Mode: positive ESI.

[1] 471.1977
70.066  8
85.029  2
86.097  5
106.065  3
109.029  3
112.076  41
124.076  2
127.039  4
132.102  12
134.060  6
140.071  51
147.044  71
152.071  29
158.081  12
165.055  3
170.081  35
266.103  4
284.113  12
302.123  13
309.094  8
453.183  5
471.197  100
Formula candidates: C21H31N2O10+ (score 0.72, explains 97%). The first would be C21H30N2O10 as [M+H]+. Assuming C21H31N2O10+: assigned ions: 302.123 C13H20NO7+, 170.081 C8H12NO3+, 152.071 C8H10NO2+, 147.044 C9H7O2+, 140.071 C7H10NO2+, 112.076 C6H10NO+. Retention time: 2.0 min.

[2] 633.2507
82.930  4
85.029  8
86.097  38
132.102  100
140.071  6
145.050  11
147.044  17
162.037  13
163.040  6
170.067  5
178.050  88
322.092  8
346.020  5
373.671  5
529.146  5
Low-mass fragments fit 140.071 C7H10NO2+, 86.097 C5H12N+, 85.029 C4H5O2+. Commonly read as 86.097 (leucine or isoleucine immonium), though other structures fit. Retention time: 2.0 min.

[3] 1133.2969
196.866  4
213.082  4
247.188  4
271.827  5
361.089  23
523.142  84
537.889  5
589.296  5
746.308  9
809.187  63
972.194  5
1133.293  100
Best ion formula, uncertain: C49H58NaO29+. Likely class: Flavonoids. Confidence 0.83. Retention time: 2.0 min.

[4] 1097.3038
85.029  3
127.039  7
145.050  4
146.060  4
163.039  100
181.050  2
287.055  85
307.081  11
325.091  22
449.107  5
Tentatively O=C(C=Cc1ccc(O)c(O)c1)OC1C(OC2C(Oc3c(-c4ccc(O)cc4)oc4cc(OC5OC(CO)C(OC6OC(CO)C(O)C(O)C6O)C(O)C5O)cc(O)c4c3=O)OC(CO)C(O)C2O)OC(CO)C(O)C1O or a related isomer (C48H56O29, [M+H]+). Likely class: Flavonoids. Confidence 0.52. Retention time: 1.9 min.

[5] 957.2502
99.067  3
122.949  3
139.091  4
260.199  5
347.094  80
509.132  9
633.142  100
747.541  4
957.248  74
C39H50NaO26+; most likely C39H50O26 as [M+Na]+. No structure assigned. Likely class: Flavonoids. Confidence 0.74. Retention time: 1.9 min.
Structure candidates for C39H50O26 [M+Na]+, most likely first: Kaempferol 7-cellobioside 3-sophoroside, O=c1c(OC2OC(CO)C(O)C(O)C2OC2OC(CO)C(O)C(O)C2O)c(-c2ccc(O)cc2)oc2cc(OC3OC(CO)C(OC4OC(CO)C(O)C(O)C4O)C(O)C3O)cc(O)c12 0.06; O=c1c(OC2OC(COC3OC(CO)C(O)C(O)C3O)C(O)C(O)C2O)c(-c2ccc(O)cc2)oc2cc(OC3OC(CO)C(O)C(O)C3OC3OC(CO)C(O)C(O)C3O)cc(O)c12 (in silico) 0.05; none of these 0.89

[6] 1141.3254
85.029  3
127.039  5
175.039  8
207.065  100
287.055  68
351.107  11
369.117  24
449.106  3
Tentatively COc1cc(C=CC(=O)OC2C(OC3C(Oc4c(-c5ccc(O)cc5)oc5cc(OC6OC(CO)C(OC7OC(CO)C(O)C(O)C7O)C(O)C6O)cc(O)c5c4=O)OC(CO)C(O)C3O)OC(CO)C(O)C2O)cc(OC)c1O or a related isomer (C50H60O30, [M+H]+). Likely class: Flavonoids. Confidence 0.52. Retention time: 1.9 min.

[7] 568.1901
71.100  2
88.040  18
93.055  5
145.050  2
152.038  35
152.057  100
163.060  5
Low-mass fragments fit 93.055 C3H9O3+, 88.040 C3H6NO2+. Retention time: 1.9 min.

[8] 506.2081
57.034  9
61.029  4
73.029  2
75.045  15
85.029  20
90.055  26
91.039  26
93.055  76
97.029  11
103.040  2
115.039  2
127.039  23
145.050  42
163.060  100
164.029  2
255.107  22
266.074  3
Assigned ions: 163.060 C6H11O5+, 145.050 C6H9O4+, 93.055 C3H9O3+. Best ion formula, uncertain: C18H36NO15+. Confidence 0.83. Retention time: 1.8 min.

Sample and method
Sample origin: Brassica oleracea
MS platform: Orbitrap Fusion
Study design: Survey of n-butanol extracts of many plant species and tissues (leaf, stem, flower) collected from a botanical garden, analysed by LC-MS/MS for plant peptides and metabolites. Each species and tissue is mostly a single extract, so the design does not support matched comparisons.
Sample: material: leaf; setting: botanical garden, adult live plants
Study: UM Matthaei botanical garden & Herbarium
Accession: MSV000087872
